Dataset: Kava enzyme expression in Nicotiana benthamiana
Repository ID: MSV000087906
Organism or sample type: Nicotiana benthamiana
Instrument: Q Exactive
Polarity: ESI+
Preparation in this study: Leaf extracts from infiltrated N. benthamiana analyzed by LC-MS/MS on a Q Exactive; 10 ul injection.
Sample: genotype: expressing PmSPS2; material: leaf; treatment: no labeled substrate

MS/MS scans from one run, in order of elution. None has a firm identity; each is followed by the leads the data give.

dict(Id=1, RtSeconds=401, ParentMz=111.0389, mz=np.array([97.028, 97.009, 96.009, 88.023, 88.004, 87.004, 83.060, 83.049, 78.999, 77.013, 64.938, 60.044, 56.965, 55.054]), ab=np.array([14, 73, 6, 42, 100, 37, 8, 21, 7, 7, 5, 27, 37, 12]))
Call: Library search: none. No formula scored well. Small ions: 60.044 C2H6NO+.

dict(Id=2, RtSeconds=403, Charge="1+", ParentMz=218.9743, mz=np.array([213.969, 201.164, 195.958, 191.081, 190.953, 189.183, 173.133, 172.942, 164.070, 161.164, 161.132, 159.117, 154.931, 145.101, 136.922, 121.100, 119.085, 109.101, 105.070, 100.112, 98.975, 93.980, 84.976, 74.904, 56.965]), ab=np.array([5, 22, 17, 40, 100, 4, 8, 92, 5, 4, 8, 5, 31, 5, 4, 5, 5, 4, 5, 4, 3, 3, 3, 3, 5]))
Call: Reads as inorganic or metal-containing ion.

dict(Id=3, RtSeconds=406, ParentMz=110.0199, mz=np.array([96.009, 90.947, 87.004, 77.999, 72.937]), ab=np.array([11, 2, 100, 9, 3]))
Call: Reads as magnesium adduct ion (MgC2H4N3O+). This scan alone may not settle the call.

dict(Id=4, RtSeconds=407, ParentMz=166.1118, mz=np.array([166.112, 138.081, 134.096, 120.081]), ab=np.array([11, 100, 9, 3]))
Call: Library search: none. No formula scored well. Precursor loses C2H4 to 138.081. Small ions: 134.096 C9H12N+.

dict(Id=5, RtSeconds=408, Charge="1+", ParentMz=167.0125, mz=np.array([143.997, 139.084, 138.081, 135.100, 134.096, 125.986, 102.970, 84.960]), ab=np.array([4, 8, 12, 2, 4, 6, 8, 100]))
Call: Reads as inorganic or metal-containing ion.

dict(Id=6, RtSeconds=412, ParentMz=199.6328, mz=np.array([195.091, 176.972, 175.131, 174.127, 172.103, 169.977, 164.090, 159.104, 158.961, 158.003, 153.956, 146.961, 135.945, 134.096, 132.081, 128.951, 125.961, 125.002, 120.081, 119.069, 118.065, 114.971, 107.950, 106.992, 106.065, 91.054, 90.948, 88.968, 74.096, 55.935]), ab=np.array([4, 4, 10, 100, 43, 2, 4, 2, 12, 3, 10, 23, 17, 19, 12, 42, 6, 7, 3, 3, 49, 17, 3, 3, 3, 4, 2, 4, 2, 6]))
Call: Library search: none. No formula scored well.

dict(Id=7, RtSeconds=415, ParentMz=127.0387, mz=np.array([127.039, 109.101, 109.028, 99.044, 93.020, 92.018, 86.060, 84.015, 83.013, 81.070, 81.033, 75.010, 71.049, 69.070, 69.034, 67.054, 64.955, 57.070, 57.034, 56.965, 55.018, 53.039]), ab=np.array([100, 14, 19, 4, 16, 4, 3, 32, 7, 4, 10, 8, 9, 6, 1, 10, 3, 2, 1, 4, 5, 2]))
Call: Ion formula probably C6H7O3+.

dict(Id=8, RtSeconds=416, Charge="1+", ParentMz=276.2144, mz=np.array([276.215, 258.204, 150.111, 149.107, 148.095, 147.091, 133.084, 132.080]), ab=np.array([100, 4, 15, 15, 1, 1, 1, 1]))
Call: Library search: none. No formula scored well. Precursor loses H2O to 258.204.

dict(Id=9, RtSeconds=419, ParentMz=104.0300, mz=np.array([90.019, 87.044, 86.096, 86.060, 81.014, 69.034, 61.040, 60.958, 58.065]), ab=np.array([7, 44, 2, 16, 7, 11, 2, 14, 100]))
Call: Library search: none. No formula scored well.

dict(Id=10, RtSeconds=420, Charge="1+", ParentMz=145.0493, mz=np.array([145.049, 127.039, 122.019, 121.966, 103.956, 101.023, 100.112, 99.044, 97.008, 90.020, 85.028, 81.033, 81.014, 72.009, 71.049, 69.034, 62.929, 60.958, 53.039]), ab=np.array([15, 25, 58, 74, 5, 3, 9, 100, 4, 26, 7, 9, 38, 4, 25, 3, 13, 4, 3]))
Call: Ion formula C6H9O4+; adduct and structure open. Some main peaks are unassigned, so the spectrum may be mixed.

dict(Id=11, RtSeconds=422, Charge="1+", ParentMz=203.1208, mz=np.array([130.032, 116.053, 88.021, 86.006, 59.990]), ab=np.array([100, 80, 21, 6, 3]), ann=["C5H8NOS+ (piece *C(=S)N1CCOCC1)", "C5H10NS+ (piece *C(=S)N(CC)CC)", "C3H6NS+", "C3H4NS+", ""])
Call: Likely N,N-diethylmorpholine-4-carbothioamide, CCN(CC)C(=S)N1CCOCC1 (C9H18N2OS, [M+H]+). Likely class: Oxazinanes.
Structure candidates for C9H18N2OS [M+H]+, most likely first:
N,N-diethylmorpholine-4-carbothioamide, CCN(CC)C(=S)N1CCOCC1 (0.72)
something else (0.28)

dict(Id=12, RtSeconds=424, Charge="1+", ParentMz=523.3103, mz=np.array([239.261, 239.237, 231.049, 221.226, 179.179, 165.163, 151.148, 145.049, 139.148, 137.132, 137.096, 127.039, 125.132, 123.117, 111.117, 109.101, 109.028, 105.018, 99.081, 99.044, 97.101, 97.028, 95.085, 87.008, 85.065, 85.028, 83.085, 81.070, 81.033, 71.085, 71.049, 69.070, 69.033, 67.054, 57.070, 55.054]), ab=np.array([3, 100, 11, 20, 6, 14, 22, 12, 7, 32, 5, 66, 20, 58, 33, 84, 21, 43, 12, 10, 66, 18, 98, 11, 31, 41, 72, 76, 10, 7, 33, 38, 10, 19, 15, 7]), ann=["", "C16H31O+", "C9H11O7+", "C16H29+", "C13H23+", "C12H21+", "C11H19+", "C6H9O4+", "C10H19+", "C10H17+", "C9H13O+", "C6H7O3+", "C9H17+", "C9H15+", "C8H15+", "C8H13+", "C6H5O2+", "C3H5O4+", "C6H11O+", "C5H7O2+", "C7H13+", "C5H5O2+", "C7H11+", "C3H3O3+", "C5H9O+", "C4H5O2+", "C6H11+", "C6H9+", "C5H5O+", "C5H11+", "C4H7O+", "C5H9+", "C4H5O+", "C5H7+", "C4H9+", "C4H7+"])
Call: Ion formula probably C25H47O11+.

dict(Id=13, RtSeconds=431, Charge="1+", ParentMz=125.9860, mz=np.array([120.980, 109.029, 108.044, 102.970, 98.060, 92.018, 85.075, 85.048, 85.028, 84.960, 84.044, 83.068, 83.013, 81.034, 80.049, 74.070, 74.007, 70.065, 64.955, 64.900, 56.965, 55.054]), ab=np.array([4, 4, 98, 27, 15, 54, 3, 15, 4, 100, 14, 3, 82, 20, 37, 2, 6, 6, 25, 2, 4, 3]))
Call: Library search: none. No formula scored well.

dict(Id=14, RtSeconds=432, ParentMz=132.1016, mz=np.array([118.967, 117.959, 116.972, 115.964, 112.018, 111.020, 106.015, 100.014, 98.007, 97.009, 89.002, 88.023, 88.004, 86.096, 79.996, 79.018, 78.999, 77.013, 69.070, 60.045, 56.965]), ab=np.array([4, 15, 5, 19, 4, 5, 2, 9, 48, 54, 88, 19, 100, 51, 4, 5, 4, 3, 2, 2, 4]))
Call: Ion formula C6H14NO2+; adduct and structure open. Some main peaks are unassigned, so the spectrum may be mixed.

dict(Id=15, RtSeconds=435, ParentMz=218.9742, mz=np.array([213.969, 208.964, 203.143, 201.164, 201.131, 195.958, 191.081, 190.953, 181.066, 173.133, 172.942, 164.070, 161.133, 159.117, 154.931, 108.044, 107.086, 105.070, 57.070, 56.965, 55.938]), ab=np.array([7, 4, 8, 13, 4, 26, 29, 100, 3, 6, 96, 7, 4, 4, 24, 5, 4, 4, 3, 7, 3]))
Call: Reads as inorganic or metal-containing ion.

dict(Id=16, RtSeconds=441, Charge="1+", ParentMz=671.2336, mz=np.array([385.102, 367.092, 339.097, 317.113, 307.070, 299.102, 295.106, 206.045, 188.034, 136.075]), ab=np.array([15, 38, 100, 11, 5, 5, 3, 4, 6, 3]), ann=["C19H17N2O7+", "C19H15N2O6+", "C18H15N2O5+", "C16H17N2O5+", "C17H11N2O4+", "C16H15N2O4+", "", "C10H8NO4+", "C10H6NO3+", ""])
Call: Ion formula probably C35H35N4O10+.
